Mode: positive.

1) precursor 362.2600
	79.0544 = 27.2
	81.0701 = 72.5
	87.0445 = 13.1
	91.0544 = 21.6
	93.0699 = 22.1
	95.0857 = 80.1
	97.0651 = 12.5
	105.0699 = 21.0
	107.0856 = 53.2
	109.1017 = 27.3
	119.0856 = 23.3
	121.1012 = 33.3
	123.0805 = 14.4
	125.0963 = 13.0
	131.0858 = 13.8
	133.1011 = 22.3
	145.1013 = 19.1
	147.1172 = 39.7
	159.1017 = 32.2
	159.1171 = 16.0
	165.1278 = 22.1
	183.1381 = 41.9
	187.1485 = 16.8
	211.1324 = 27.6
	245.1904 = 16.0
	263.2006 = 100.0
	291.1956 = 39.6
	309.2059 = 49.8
Small ions: 159.1171 C12H15+, 159.1017 C8H15O3+, 147.1172 C11H15+, 145.1013 C11H13+, 133.1011 C10H13+, 131.0858 C10H11+, 125.0963 C8H13O+, 123.0805 C8H11O+, 121.1012 C9H13+, 119.0856 C9H11+, 109.1017 C8H13+, 107.0856 C8H11+, 105.0699 C8H9+, 97.0651 C6H9O+, 95.0857 C7H11+, 93.0699 C7H9+, 91.0544 C7H7+, 87.0445 C4H7O2+, 81.0701 C6H9+, 79.0544 C6H7+. No formula scored well. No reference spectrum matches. Retention 3.1 min.

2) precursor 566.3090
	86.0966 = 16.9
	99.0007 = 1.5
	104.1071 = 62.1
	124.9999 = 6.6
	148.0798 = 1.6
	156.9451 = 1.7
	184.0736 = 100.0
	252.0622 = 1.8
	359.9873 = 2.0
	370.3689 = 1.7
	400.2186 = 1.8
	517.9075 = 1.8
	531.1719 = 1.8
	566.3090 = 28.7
Tentative composition C26H49NO10P+. Retention 3.1 min.
Fragment ions: 566.3090: C26H49NO10P+ precursor; 184.0736: C5H15NO4P+; 124.9999: C2H6O4P+; 104.1071: C5H14NO+; 86.0966: C5H12N+

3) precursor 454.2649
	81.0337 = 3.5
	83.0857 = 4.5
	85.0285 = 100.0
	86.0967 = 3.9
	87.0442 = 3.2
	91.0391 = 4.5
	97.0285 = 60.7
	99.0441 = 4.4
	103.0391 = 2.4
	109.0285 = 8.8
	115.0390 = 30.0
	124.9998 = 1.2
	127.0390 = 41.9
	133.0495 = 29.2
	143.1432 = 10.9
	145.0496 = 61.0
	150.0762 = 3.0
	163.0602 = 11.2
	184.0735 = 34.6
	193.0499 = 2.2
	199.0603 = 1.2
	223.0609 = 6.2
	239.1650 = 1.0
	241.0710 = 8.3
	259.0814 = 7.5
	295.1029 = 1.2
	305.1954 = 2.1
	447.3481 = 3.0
Small ions: 143.1432 C9H19O+, 127.0390 C6H7O3+, 115.0390 C5H7O3+, 109.0285 C6H5O2+, 97.0285 C5H5O2+, 85.0285 C4H5O2+. No formula scored well. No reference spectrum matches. Retention 3.2 min.

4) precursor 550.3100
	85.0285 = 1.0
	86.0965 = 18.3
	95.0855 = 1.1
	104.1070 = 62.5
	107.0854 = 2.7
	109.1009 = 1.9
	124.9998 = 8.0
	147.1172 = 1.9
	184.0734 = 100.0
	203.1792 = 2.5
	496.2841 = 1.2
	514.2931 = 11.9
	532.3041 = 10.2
Small ions: 104.1070 C5H14NO+, 86.0965 C5H12N+. No formula scored well. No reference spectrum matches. Retention 3.2 min.

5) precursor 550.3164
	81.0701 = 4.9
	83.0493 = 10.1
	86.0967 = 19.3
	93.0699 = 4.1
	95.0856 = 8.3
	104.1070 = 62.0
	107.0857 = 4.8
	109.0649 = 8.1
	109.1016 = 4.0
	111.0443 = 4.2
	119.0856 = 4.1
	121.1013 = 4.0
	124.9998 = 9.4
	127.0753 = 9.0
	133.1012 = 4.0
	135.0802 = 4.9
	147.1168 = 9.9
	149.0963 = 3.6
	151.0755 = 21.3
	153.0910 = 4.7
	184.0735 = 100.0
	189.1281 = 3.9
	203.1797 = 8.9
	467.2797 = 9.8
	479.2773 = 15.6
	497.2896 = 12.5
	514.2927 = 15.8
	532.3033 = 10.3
Tentative composition C26H49NO9P+. This scan alone may not settle the call. Retention 3.3 min.
Fragment ions: 532.3033: C26H47NO8P+ loss of H2O; 514.2927: C26H45NO7P+ loss of 2 H2O; 497.2896: C23H46O9P+ loss of C3H3N; 479.2773: C23H44O8P+ loss of C3H5NO; 203.1797: C15H23+; 184.0735: C5H15NO4P+; 153.0910: C9H13O2+; 151.0755: C9H11O2+; 147.1168: C11H15+; 135.0802: C9H11O+; 127.0753: C7H11O2+; 124.9998: C2H6O4P+; 121.1013: C9H13+; 119.0856: C9H11+; 111.0443: C6H7O2+; 109.1016: C8H13+; 109.0649: C7H9O+; 107.0857: C8H11+; 104.1070: C5H14NO+; 95.0856: C7H11+; 93.0699: C7H9+; 86.0967: C5H12N+; 83.0493: C5H7O+; 81.0701: C6H9+

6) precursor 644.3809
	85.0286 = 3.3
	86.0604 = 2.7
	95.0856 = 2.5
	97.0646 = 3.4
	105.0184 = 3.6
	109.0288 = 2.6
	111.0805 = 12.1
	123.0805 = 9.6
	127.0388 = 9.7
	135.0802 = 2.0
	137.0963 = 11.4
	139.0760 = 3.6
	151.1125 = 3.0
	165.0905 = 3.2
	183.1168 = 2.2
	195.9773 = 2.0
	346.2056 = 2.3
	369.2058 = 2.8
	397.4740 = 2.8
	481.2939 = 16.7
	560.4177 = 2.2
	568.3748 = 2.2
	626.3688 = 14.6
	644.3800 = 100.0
Mass differences fit H2O to 626.3688. Tentative formulas, best first: C36H54NO9+ (93% of fragment height); C31H59NNaO9S+ (96% of fragment height). Under C36H54NO9+: fragment formulas: 626.3688 C36H52NO8+, 481.2939 C30H41O5+, 369.2058 C23H29O4+, 183.1168 C14H15+, 165.0905 C10H13O2+, 151.1125 C10H15O+, 139.0760 C8H11O2+, 137.0963 C9H13O+, 135.0802 C9H11O+, 127.0388 C6H7O3+, 123.0805 C8H11O+, 111.0805 C7H11O+, 109.0288 C6H5O2+, 105.0184 C3H5O4+, 97.0646 C6H9O+, 95.0856 C7H11+, 86.0604 C4H8NO+, 85.0286 C4H5O2+. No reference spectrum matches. Retention 3.3 min.

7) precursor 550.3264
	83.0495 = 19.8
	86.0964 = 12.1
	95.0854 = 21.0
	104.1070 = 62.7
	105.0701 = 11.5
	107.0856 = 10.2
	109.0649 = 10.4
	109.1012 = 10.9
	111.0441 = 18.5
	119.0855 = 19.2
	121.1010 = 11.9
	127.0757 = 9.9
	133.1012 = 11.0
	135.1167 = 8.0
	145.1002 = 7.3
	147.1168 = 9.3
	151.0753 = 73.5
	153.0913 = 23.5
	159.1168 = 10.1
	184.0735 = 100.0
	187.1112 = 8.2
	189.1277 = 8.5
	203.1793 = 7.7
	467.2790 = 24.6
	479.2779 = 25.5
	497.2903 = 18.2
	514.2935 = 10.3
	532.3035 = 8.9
Small ions: 159.1168 C12H15+, 147.1168 C11H15+, 135.1167 C10H15+, 133.1012 C10H13+, 127.0757 C7H11O2+, 121.1010 C9H13+, 119.0855 C9H11+, 111.0441 C6H7O2+, 109.1012 C8H13+, 109.0649 C7H9O+, 107.0856 C8H11+, 105.0701 C8H9+, 104.1070 C5H14NO+, 95.0854 C7H11+, 86.0964 C5H12N+, 83.0495 C5H7O+. No formula scored well. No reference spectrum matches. Retention 3.3 min.

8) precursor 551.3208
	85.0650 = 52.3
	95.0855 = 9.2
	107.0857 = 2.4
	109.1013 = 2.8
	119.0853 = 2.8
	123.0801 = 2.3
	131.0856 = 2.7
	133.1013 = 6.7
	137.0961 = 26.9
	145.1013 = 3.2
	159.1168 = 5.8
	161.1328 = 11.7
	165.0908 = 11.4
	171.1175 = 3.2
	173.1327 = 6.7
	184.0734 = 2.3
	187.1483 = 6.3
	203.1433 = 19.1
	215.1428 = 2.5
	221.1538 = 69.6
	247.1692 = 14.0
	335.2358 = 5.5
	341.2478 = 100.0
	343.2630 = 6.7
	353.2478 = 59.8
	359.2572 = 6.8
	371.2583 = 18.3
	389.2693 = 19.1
Mass differences fit C6H10O5 to 389.2693, C6H12O6 to 371.2583. Tentative formulas, best first: C30H47O9+ (97% of fragment height). Under C30H47O9+: peaks explained: 389.2693 C24H37O4+, 371.2583 C24H35O3+, 359.2572 C23H35O3+, 353.2478 C24H33O2+, 343.2630 C23H35O2+, 341.2478 C23H33O2+, 247.1692 C16H23O2+, 221.1538 C14H21O2+, 203.1433 C14H19O+, 187.1483 C14H19+, 173.1327 C13H17+, 165.0908 C10H13O2+, 161.1328 C12H17+, 159.1168 C12H15+, 137.0961 C9H13O+, 133.1013 C10H13+, 95.0855 C7H11+, 85.0650 C5H9O+. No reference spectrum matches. Retention 3.4 min.

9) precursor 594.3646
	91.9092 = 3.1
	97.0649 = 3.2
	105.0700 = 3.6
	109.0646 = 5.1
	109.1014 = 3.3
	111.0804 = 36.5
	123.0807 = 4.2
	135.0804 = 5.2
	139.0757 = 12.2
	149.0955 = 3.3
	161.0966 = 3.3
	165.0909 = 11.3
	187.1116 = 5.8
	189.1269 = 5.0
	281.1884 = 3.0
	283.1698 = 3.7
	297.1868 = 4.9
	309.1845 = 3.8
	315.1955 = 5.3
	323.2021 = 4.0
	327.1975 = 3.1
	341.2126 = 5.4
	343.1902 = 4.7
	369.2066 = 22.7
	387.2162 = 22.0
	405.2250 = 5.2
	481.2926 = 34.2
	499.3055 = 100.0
Tentatively CC(=O)OC(C)(C)C=CC(=O)C(C)(O)C1C(O)CC2(C)C3C(O)C=C4C(CC(O)C(O)C4(C)C)C3(C)C(=O)CC12C or a related isomer (C32H48O9, [M+NH4]+). Likely class: Steroids and steroid derivatives. Retention 3.8 min.
Fragment ions: 499.3055: C30H43O6+ loss of C2H9NO3; 387.2162: C23H31O5+; 343.1902: C21H27O4+; 341.2126: C22H29O3+; 323.2021: C22H27O2+; 315.1955: C20H27O3+; 189.1269: C13H17O+; 187.1116: C13H15O+; 165.0909: C10H13O2+; 139.0757: C8H11O2+; 135.0804: C9H11O+; 123.0807: C8H11O+; 111.0804: C7H11O+; 109.0646: C7H9O+
Ranked candidates for C32H48O9 [M+NH4]+: CC(=O)OC(C)(C)C=CC(=O)C(C)(O)C1C(O)CC2(C)C3C(O)C=C4C(CC(O)C(O)C4(C)C)C3(C)C(=O)CC12C: 34%; CC(=O)OC1C(C(C)(O)C(=O)C=CC(C)(C)O)C2(C)CC(=O)C3(C)C4CC(O)C(O)C(C)(C)C4=CCC3C2(C)C1O: 5%; CC(=O)OC(C)(C)C=CC(=O)C(C)(O)C1C(O)CC2(C)C3CC=C(C(C)C)C(CC(=O)CO)C3(CO)C(=O)CC12C: 4%; CC(=O)OC1C(O)C(C(C)(O)C(=O)C=CC(C)(C)O)C2(C)CC(=O)C3(C)C4CC(O)C(O)C(C)(C)C4=CCC3C12C: 4%; something else: 53%

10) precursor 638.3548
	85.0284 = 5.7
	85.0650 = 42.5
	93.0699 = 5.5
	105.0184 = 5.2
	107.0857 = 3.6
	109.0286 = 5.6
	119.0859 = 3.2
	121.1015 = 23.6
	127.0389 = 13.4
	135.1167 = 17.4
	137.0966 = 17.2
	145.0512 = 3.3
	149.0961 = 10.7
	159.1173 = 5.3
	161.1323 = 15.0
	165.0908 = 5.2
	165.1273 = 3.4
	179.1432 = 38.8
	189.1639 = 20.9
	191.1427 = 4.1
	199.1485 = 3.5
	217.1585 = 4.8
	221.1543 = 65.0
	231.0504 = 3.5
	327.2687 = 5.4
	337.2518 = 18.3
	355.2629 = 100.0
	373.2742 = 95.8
Tentative composition C33H52NO11+. Retention 3.9 min.
Fragment ions: 373.2742: C24H37O3+; 355.2629: C24H35O2+; 337.2518: C24H33O+; 327.2687: C23H35O+; 221.1543: C14H21O2+; 217.1585: C15H21O+; 191.1427: C13H19O+; 189.1639: C14H21+; 179.1432: C12H19O+; 165.0908: C10H13O2+; 161.1323: C12H17+; 159.1173: C12H15+; 149.0961: C10H13O+; 137.0966: C9H13O+; 135.1167: C10H15+; 127.0389: C6H7O3+; 121.1015: C9H13+; 109.0286: C6H5O2+; 105.0184: C3H5O4+; 93.0699: C7H9+; 85.0650: C5H9O+; 85.0284: C4H5O2+

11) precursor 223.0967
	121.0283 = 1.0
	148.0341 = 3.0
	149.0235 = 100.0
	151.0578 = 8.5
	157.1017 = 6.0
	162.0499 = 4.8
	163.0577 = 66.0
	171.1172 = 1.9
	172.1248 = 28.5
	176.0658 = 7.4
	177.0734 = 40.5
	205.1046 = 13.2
Tentatively Monobutyl phthalate, CCCCOC(=O)c1ccccc1C(=O)O or a related isomer (C12H14O4, [M+H]+). Much of the strong signal is not assigned to this ion. Retention 3.9 min.

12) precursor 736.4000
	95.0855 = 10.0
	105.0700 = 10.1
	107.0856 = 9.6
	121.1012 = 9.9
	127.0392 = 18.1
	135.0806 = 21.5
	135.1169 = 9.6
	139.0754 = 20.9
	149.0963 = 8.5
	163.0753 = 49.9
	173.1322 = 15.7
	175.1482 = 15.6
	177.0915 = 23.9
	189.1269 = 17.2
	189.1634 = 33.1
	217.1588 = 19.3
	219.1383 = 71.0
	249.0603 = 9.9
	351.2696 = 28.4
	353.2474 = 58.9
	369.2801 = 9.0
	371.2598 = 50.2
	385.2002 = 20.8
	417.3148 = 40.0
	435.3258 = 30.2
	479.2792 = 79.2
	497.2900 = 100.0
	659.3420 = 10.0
Small ions: 173.1322 C13H17+, 149.0963 C10H13O+, 135.1169 C10H15+, 135.0806 C9H11O+, 127.0392 C6H7O3+, 121.1012 C9H13+, 107.0856 C8H11+, 105.0700 C8H9+, 95.0855 C7H11+. No formula scored well. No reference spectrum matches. Retention 3.9 min.

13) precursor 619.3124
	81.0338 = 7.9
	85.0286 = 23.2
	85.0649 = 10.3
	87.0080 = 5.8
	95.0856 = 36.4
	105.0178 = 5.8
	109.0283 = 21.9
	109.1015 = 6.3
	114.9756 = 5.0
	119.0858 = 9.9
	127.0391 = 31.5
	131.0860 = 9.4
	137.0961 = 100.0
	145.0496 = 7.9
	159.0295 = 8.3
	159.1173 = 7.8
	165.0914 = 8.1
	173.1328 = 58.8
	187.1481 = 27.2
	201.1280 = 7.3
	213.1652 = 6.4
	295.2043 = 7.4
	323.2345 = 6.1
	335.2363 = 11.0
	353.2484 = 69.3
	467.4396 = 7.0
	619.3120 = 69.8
Tentative formulas, best first: C33H47O11+ (94% of fragment height). If right, neutral C33H46O11, [M+H]+. Under C33H47O11+: assigned ions: 353.2484 C24H33O2+, 335.2363 C24H31O+, 201.1280 C14H17O+, 187.1481 C14H19+, 173.1328 C13H17+, 165.0914 C10H13O2+, 159.1173 C12H15+, 159.0295 C6H7O5+, 145.0496 C6H9O4+, 137.0961 C9H13O+, 131.0860 C10H11+, 127.0391 C6H7O3+, 119.0858 C9H11+, 109.1015 C8H13+, 109.0283 C6H5O2+, 105.0178 C3H5O4+, 95.0856 C7H11+, 87.0080 C3H3O3+, 85.0649 C5H9O+, 85.0286 C4H5O2+, 81.0338 C5H5O+. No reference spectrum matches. Retention 4.0 min.

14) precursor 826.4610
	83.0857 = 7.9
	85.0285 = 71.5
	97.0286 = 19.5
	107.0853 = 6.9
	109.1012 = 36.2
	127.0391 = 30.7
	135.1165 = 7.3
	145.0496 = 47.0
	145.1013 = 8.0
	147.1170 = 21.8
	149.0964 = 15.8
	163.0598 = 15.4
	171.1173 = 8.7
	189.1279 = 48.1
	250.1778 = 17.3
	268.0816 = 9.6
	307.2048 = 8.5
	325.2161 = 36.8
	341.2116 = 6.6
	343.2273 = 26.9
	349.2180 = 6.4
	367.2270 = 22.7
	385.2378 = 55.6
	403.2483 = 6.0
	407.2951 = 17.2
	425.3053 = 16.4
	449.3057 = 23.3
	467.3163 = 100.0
Ion C42H68NO15+, likely [M+NH4]+ of C42H64O15; structure open. Likely class: Steroids and steroid derivatives. Retention 4.0 min.
Fragment ions: 467.3163: C30H43O4+; 449.3057: C30H41O3+; 425.3053: C28H41O3+; 407.2951: C28H39O2+; 403.2483: C24H35O5+; 385.2378: C24H33O4+; 367.2270: C24H31O3+; 349.2180: C24H29O2+; 343.2273: C22H31O3+; 341.2116: C22H29O3+; 325.2161: C22H29O2+; 307.2048: C22H27O+; 268.0816: C12H14NO6+; 189.1279: C13H17O+; 171.1173: C13H15+; 163.0598: C6H11O5+; 149.0964: C10H13O+; 147.1170: C11H15+; 145.1013: C11H13+; 145.0496: C6H9O4+; 135.1165: C10H15+; 127.0391: C6H7O3+; 109.1012: C8H13+; 107.0853: C8H11+; 97.0286: C5H5O2+; 85.0285: C4H5O2+; 83.0857: C6H11+

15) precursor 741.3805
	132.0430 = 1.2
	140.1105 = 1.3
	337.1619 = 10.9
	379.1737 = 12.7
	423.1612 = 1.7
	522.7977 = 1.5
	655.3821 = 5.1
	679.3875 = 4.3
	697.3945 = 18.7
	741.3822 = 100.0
Ion C39H58NaO12+, likely [M+Na]+ of C39H58O12; structure open. This ion alone may not settle the call. Retention 4.2 min.
Fragment ions: 741.3822: C39H58NaO12+ precursor; 697.3945: C38H58NaO10+ loss of CO2; 655.3821: C36H56NaO9+ loss of C3H2O3; 423.1612: C19H28NaO9+; 337.1619: C16H26NaO6+

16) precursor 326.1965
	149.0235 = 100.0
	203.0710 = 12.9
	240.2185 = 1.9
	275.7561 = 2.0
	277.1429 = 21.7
Ion C17H28NO5+, likely [M+NH4]+ of C17H24O5; structure open. Likely class: Benzene and substituted derivatives. Retention 4.6 min.
Fragment ions: 277.1429: C16H21O4+ loss of CH7NO; 149.0235: C8H5O3+

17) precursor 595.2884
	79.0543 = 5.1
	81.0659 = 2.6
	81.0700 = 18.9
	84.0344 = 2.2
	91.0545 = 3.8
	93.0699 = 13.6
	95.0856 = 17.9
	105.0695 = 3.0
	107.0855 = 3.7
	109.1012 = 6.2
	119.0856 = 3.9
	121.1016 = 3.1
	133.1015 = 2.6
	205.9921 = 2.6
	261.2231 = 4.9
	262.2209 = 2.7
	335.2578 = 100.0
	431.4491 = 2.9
Probably LPI 18:3, C27H47O12P, as [M+H]+. Retention 4.6 min.
Fragment ions: 335.2578: C21H35O3+; 109.1012: C8H13+; 95.0856: C7H11+; 93.0699: C7H9+; 81.0700: C6H9+; 79.0543: C6H7+

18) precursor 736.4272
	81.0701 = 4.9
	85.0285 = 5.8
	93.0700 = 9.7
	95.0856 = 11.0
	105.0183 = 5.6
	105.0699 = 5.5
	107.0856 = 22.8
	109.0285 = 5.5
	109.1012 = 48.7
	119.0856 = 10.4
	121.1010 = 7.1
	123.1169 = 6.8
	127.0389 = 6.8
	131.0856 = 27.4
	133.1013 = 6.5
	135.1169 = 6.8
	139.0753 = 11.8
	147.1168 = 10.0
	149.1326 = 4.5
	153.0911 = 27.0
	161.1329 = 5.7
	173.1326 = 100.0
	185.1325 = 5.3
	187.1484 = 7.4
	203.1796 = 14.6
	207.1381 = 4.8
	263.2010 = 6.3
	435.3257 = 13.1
Ion C39H62NO12+, likely [M+NH4]+ of C39H58O12; structure open. This scan alone may not settle the call. Retention 4.6 min.
Fragment ions: 435.3257: C30H43O2+; 263.2010: C17H27O2+; 207.1381: C13H19O2+; 203.1796: C15H23+; 187.1484: C14H19+; 185.1325: C14H17+; 173.1326: C13H17+; 161.1329: C12H17+; 153.0911: C9H13O2+; 149.1326: C11H17+; 147.1168: C11H15+; 139.0753: C8H11O2+; 135.1169: C10H15+; 133.1013: C10H13+; 131.0856: C10H11+; 127.0389: C6H7O3+; 123.1169: C9H15+; 121.1010: C9H13+; 119.0856: C9H11+; 109.1012: C8H13+; 109.0285: C6H5O2+; 107.0856: C8H11+; 105.0699: C8H9+; 105.0183: C3H5O4+; 95.0856: C7H11+; 93.0700: C7H9+; 85.0285: C4H5O2+; 81.0701: C6H9+

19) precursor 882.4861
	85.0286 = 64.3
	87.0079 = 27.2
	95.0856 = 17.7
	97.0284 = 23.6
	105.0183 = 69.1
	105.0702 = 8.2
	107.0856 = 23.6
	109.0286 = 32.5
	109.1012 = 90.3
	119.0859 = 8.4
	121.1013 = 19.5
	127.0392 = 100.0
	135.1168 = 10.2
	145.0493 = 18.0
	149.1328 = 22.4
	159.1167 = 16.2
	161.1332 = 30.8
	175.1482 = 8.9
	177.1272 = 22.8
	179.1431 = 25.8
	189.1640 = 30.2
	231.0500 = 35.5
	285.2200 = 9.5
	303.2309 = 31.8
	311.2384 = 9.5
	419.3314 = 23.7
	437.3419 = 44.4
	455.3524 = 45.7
Ion C45H72NO16+, likely [M+NH4]+ of C45H68O16; structure open. Retention 4.7 min.
Fragment ions: 455.3524: C30H47O3+; 437.3419: C30H45O2+; 419.3314: C30H43O+; 311.2384: C22H31O+; 303.2309: C20H31O2+; 231.0500: C9H11O7+; 189.1640: C14H21+; 179.1431: C12H19O+; 177.1272: C12H17O+; 175.1482: C13H19+; 161.1332: C12H17+; 159.1167: C12H15+; 149.1328: C11H17+; 145.0493: C6H9O4+; 135.1168: C10H15+; 127.0392: C6H7O3+; 121.1013: C9H13+; 119.0859: C9H11+; 109.1012: C8H13+; 109.0286: C6H5O2+; 107.0856: C8H11+; 105.0702: C8H9+; 105.0183: C3H5O4+; 97.0284: C5H5O2+; 95.0856: C7H11+; 87.0079: C3H3O3+; 85.0286: C4H5O2+

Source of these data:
Species: Cucumis melo
Instrument: Q Exactive
Treatment: Bacillus subtilis 3610
Time: 5 days
Material: root, start section
Project: bacterized roots
MassIVE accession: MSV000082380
